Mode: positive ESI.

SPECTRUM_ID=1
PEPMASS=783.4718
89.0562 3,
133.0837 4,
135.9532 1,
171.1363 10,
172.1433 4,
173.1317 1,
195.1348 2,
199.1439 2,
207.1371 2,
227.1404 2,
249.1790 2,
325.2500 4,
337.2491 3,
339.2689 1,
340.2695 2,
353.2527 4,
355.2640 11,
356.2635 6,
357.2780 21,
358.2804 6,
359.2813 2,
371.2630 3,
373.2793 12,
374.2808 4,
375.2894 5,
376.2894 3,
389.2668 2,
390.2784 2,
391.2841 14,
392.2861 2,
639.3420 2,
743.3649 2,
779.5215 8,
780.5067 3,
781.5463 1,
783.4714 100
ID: Ion formula probably C36H72NaO16+. This scan alone may not settle the call. RT 5.0 min.

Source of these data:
Organism or sample type: Homo sapiens
MS platform: maXis
Study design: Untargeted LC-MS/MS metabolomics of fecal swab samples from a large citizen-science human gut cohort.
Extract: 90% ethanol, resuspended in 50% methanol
Clinical group: unhealthy (not otherwise specified)
Material: feces
Data set: AmericanGut3K dataset
